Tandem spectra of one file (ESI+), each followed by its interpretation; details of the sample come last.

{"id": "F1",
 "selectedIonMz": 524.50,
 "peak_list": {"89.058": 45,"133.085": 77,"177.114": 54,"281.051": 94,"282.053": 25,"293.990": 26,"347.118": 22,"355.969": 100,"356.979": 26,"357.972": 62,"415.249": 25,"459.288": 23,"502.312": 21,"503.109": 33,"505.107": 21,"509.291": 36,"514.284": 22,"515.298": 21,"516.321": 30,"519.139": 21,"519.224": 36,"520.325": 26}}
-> Reads as siloxane background ion. This scan alone may not settle the call. Confidence 0.93. Observed at 9.7 min.

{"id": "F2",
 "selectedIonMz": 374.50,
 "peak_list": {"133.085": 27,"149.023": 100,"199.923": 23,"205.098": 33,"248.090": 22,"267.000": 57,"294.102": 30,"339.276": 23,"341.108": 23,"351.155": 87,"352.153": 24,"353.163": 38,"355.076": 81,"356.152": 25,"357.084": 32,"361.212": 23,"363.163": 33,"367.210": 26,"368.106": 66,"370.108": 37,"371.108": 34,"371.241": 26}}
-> Reads as siloxane background ion. This scan alone may not settle the call. Confidence 0.93. Observed at 9.7 min.

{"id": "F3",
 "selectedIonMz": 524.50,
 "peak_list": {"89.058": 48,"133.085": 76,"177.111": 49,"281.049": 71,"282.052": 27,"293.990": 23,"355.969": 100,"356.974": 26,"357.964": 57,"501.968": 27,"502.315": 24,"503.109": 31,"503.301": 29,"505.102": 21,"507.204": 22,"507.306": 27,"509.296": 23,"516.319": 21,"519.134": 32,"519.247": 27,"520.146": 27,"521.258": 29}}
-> Reads as siloxane background ion. This scan alone may not settle the call. Confidence 0.93. Observed at 9.7 min.

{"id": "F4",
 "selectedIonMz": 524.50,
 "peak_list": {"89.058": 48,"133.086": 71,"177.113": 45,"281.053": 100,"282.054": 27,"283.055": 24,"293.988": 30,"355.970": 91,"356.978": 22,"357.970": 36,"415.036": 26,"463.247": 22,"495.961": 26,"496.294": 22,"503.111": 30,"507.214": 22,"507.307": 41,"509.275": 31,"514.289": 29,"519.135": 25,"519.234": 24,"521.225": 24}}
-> Reads as siloxane background ion. This scan alone may not settle the call. Confidence 0.93. Observed at 9.7 min.

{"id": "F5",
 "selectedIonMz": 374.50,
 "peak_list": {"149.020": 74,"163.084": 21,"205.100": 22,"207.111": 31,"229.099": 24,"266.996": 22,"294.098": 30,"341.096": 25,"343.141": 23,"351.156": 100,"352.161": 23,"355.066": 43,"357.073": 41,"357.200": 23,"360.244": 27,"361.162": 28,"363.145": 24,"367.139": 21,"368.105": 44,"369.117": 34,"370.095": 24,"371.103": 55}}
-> Reads as siloxane background ion. This scan alone may not settle the call. Confidence 0.93. Observed at 9.7 min.

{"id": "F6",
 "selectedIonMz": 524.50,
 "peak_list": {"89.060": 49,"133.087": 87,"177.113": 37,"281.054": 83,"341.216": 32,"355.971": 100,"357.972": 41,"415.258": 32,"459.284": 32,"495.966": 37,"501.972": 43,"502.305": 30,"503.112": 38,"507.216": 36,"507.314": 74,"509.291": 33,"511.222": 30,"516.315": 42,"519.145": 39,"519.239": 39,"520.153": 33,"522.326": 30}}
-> Reads as siloxane background ion. This scan alone may not settle the call. Confidence 0.93. Observed at 9.7 min.

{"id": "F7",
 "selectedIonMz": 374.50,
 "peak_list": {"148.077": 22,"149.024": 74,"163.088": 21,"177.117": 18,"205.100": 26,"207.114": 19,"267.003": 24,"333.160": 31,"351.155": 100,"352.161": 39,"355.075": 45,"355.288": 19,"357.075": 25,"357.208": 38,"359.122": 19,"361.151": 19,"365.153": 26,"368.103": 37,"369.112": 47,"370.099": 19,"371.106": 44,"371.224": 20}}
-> Reads as siloxane background ion. This scan alone may not settle the call. Confidence 0.93. Observed at 9.7 min.

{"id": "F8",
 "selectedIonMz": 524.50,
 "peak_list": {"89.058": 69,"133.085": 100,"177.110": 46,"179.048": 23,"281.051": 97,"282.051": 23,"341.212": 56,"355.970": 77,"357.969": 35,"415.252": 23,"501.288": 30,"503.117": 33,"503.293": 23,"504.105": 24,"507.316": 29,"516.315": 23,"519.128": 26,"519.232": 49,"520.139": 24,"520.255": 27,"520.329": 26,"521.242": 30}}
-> Reads as siloxane background ion. This scan alone may not settle the call. Confidence 0.93. Observed at 9.7 min.

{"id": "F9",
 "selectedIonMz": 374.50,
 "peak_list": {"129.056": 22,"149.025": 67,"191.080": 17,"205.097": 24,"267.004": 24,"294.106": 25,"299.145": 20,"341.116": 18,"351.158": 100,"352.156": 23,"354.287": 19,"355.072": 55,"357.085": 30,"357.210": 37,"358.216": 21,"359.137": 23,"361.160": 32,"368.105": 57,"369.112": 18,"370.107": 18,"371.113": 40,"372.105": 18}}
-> Reads as siloxane background ion. This scan alone may not settle the call. Confidence 0.93. Observed at 9.8 min.

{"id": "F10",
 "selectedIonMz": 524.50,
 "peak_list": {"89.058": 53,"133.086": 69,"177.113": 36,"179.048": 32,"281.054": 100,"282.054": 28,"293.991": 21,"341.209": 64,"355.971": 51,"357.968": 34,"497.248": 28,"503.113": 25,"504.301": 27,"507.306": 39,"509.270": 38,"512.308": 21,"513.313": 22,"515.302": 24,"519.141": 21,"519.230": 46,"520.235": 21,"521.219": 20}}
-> Reads as siloxane background ion. This scan alone may not settle the call. Confidence 0.93. Observed at 9.8 min.

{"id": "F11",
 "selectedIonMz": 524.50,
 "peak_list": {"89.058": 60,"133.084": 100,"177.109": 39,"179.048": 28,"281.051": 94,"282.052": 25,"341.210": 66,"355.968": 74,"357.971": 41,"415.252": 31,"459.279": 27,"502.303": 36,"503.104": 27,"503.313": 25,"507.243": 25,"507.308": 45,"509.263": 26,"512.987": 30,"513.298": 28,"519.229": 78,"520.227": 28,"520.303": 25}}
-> Reads as siloxane background ion. This scan alone may not settle the call. Confidence 0.93. Observed at 9.8 min.

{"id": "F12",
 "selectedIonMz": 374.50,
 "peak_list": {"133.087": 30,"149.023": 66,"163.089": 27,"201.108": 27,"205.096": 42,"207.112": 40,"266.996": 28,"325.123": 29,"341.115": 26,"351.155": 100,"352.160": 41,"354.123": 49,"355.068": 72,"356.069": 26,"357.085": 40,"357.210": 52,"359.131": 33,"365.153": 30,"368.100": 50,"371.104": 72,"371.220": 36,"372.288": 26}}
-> Reads as siloxane background ion. This scan alone may not settle the call. Confidence 0.93. Observed at 9.8 min.

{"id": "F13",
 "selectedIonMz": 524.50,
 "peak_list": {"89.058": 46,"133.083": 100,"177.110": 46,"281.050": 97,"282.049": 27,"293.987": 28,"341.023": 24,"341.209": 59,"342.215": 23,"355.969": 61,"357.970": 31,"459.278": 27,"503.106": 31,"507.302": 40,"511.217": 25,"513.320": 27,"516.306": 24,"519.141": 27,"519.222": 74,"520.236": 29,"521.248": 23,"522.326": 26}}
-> Reads as siloxane background ion. This scan alone may not settle the call. Confidence 0.93. Observed at 9.8 min.

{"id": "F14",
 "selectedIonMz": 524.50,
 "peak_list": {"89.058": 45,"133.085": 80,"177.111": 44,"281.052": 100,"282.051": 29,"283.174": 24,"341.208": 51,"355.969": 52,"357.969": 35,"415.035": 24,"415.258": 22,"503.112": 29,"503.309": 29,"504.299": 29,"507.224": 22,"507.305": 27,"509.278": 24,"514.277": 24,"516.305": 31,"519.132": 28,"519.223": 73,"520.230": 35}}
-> Reads as siloxane background ion. This scan alone may not settle the call. Confidence 0.93. Observed at 9.8 min.

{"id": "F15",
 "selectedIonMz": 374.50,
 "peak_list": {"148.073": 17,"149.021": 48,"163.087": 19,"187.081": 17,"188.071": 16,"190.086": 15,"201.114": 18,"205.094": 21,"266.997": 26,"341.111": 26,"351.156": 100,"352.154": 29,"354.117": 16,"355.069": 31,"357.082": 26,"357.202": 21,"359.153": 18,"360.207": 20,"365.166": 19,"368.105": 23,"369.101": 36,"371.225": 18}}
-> Reads as siloxane background ion. This scan alone may not settle the call. Confidence 0.93. Observed at 9.8 min.

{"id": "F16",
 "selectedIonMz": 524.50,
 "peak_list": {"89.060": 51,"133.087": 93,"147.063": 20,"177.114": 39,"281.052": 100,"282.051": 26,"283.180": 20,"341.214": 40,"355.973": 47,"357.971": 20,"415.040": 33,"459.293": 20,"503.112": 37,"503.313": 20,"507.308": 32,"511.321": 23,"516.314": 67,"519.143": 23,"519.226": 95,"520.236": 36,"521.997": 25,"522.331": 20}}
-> Reads as siloxane background ion. This scan alone may not settle the call. Confidence 0.93. Observed at 9.8 min.

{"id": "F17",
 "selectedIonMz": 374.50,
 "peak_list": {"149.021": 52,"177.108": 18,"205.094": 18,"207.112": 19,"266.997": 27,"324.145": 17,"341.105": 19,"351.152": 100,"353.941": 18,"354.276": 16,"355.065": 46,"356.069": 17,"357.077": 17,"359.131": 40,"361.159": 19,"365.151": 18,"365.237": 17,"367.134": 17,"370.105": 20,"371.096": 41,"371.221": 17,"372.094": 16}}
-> Reads as siloxane background ion. This scan alone may not settle the call. Confidence 0.93. Observed at 9.8 min.

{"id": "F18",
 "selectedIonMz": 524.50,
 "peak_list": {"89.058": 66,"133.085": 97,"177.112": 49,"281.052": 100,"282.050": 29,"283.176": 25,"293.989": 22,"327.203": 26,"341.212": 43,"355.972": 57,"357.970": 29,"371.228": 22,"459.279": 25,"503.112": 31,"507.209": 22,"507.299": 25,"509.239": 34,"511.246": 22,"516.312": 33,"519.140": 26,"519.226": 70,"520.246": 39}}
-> Reads as siloxane background ion. This scan alone may not settle the call. Confidence 0.93. Observed at 9.8 min.

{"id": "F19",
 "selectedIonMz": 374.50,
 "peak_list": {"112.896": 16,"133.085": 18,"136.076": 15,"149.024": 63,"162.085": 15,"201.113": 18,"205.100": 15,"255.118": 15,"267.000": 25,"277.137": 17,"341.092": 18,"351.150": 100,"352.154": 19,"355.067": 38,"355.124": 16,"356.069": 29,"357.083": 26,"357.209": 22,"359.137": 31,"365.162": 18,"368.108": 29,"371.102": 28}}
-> Reads as siloxane background ion. This scan alone may not settle the call. Confidence 0.93. Observed at 9.8 min.

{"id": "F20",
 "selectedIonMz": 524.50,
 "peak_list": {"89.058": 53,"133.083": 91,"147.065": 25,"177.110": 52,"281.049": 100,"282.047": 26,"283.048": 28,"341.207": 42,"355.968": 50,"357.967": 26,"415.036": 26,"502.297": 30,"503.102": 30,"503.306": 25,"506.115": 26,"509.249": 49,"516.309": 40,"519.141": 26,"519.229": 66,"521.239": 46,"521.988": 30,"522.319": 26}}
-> Reads as siloxane background ion. This scan alone may not settle the call. Confidence 0.93. Observed at 9.8 min.

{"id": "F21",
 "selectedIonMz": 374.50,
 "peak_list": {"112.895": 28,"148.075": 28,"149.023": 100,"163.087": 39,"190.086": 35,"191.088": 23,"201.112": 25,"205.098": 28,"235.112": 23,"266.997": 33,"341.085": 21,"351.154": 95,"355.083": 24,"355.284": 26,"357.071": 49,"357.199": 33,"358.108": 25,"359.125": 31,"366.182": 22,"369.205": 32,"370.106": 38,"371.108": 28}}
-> Reads as siloxane background ion. This scan alone may not settle the call. Confidence 0.93. Observed at 9.8 min.

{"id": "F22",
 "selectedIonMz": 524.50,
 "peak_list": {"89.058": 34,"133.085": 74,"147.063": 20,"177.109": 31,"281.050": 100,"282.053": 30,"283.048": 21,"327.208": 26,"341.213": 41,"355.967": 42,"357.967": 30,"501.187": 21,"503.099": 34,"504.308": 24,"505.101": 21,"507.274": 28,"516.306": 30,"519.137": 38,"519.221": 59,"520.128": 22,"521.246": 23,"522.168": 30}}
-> Reads as siloxane background ion. This scan alone may not settle the call. Confidence 0.93. Observed at 9.8 min.

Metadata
Organism: Homo sapiens
Instrument: TripleTOF 5600+
Method: SWATH positive mode
Material: serum
Clinical group: NASH with hepatocellular carcinoma
Study: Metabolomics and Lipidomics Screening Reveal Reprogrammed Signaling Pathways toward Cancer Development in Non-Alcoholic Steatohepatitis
Tags: NASH, HCC, Cancer, Metabolomics
MassIVE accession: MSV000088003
